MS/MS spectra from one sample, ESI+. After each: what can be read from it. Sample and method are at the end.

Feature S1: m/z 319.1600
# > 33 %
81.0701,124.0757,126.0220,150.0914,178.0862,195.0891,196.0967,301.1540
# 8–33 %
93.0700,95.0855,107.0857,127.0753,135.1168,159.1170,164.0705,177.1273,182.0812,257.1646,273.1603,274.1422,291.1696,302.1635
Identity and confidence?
By mass alone: 107.0857 C8H11+, 95.0855 C7H11+, 93.0700 C7H9+, 81.0701 C6H9+. Eluted at 154 s.

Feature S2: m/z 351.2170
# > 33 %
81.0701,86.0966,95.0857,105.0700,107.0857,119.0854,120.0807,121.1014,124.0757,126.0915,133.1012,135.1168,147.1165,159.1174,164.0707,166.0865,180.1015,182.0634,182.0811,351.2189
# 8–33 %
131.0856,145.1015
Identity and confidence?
By mass alone: 159.1174 C12H15+, 147.1165 C11H15+, 145.1015 C11H13+, 135.1168 C10H15+, 133.1012 C10H13+, 131.0856 C10H11+, 121.1014 C9H13+, 120.0807 C8H10N+, 119.0854 C9H11+, 107.0857 C8H11+, 105.0700 C8H9+, 95.0857 C7H11+, 86.0966 C5H12N+, 81.0701 C6H9+. Often a marker: 120.0807 (phenylalanine immonium), 86.0966 (leucine or isoleucine immonium); isomers are possible. Eluted at 157 s.

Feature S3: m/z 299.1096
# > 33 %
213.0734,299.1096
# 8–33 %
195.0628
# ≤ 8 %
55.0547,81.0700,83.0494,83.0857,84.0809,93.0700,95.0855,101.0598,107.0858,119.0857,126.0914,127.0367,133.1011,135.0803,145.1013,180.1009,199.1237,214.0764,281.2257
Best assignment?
Tentatively 3R-[3R-(3R-Hydroxybutyryloxy)-butyryloxy)buteric acid, CC(O)CC(=O)OC(C)CC(=O)OC(C)CC(=O)O (C12H20O7, [M+Na]+). Eluted at 157 s.
Structure candidates for C12H20O7 [M+Na]+, most likely first: 3R-[3R-(3R-Hydroxybutyryloxy)-butyryloxy)buteric acid, CC(O)CC(=O)OC(C)CC(=O)OC(C)CC(=O)O: 0.56; 2-[3-(4-hydroxybutanoyloxy)butanoyloxy]butanoic acid, CCC(OC(=O)CC(C)OC(=O)CCCO)C(=O)O: 0.03; none of these: 0.41
Annotated peaks: m/z 299.1096 precursor; m/z 213.0734 C8H14NaO5+ (C4H6O2 lost); m/z 195.0628 C8H12NaO4+; m/z 145.1013 C11H13+; m/z 135.0803 C9H11O+; m/z 133.1011 C10H13+; m/z 127.0367 C4H8NaO3+; m/z 119.0857 C9H11+; m/z 107.0858 C8H11+; m/z 101.0598 C5H9O2+; m/z 95.0855 C7H11+; m/z 93.0700 C7H9+; m/z 83.0857 C6H11+; m/z 83.0494 C5H7O+; m/z 81.0700 C6H9+; m/z 55.0547 C4H7+

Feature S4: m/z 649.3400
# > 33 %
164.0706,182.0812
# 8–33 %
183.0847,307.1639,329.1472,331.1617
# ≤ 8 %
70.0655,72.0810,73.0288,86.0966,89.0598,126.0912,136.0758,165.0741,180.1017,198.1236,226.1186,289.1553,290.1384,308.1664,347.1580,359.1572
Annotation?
By mass alone: 89.0598 C4H9O2+, 86.0966 C5H12N+, 72.0810 C4H10N+. Eluted at 159 s.

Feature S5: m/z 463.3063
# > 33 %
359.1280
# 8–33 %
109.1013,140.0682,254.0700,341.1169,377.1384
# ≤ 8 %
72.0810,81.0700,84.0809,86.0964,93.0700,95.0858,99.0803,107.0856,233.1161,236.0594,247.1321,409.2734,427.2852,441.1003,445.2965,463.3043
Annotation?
By mass alone: 109.1013 C8H13+, 107.0856 C8H11+, 86.0964 C5H12N+, 81.0700 C6H9+. Eluted at 159 s.

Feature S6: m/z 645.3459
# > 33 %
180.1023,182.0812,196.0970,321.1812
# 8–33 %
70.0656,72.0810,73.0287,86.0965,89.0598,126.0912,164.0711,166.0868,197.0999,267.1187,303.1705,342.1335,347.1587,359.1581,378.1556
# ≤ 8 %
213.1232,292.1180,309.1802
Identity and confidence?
By mass alone: 89.0598 C4H9O2+, 86.0965 C5H12N+, 73.0287 C3H5O2+, 72.0810 C4H10N+, 70.0656 C4H8N+. Often a marker: 89.0598 (polyethylene glycol unit), 86.0965 (leucine or isoleucine immonium), 70.0656 (proline immonium); isomers are possible. Eluted at 160 s.

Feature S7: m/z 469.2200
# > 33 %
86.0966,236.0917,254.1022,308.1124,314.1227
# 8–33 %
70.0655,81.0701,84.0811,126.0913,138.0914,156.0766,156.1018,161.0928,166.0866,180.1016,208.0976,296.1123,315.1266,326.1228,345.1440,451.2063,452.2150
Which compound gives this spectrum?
Ion C22H33N2O9+, likely [M+H]+ of C22H32N2O9; structure open. Eluted at 160 s.
Annotated peaks: m/z 452.2150 C22H32N2O8+•; m/z 451.2063 C22H31N2O8+ (H2O lost); m/z 345.1440 C15H23NO8+•; m/z 326.1228 C15H20NO7+; m/z 314.1227 C14H20NO7+; m/z 308.1124 C15H18NO6+; m/z 296.1123 C14H18NO6+; m/z 254.1022 C12H16NO5+; m/z 236.0917 C12H14NO4+; m/z 208.0976 C11H14NO3+; m/z 180.1016 C10H14NO2+; m/z 166.0866 C9H12NO2+; m/z 161.0928 C6H13N2O3+; m/z 156.1018 C8H14NO2+; m/z 138.0914 C8H12NO+; m/z 126.0913 C7H12NO+; m/z 86.0966 C5H12N+; m/z 84.0811 C5H10N+; m/z 81.0701 C6H9+; m/z 70.0655 C4H8N+

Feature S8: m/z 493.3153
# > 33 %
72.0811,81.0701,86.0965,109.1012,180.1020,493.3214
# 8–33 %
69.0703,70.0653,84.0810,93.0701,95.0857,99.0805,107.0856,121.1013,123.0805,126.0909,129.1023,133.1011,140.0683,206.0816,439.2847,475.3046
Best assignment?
Precursor loses H2O to 475.3046, 3 H2O to 439.2847. By mass alone: 133.1011 C10H13+, 121.1013 C9H13+, 109.1012 C8H13+, 107.0856 C8H11+, 95.0857 C7H11+, 93.0701 C7H9+, 86.0965 C5H12N+, 84.0810 C5H10N+, 81.0701 C6H9+, 72.0811 C4H10N+, 70.0653 C4H8N+, 69.0703 C5H9+. Often a marker: 86.0965 (leucine or isoleucine immonium), 84.0810 (lysine or pipecolate immonium), 70.0653 (proline immonium); isomers are possible. Eluted at 160 s.

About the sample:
Organism: Rattus norvegicus
Instrument: Q Exactive
Study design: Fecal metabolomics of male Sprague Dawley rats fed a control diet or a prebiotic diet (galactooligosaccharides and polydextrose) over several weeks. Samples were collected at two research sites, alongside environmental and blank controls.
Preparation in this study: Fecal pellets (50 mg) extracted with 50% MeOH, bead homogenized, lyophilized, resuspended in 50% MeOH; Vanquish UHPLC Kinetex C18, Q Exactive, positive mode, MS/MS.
Sample: material: feces
Study: ONR RatStudy
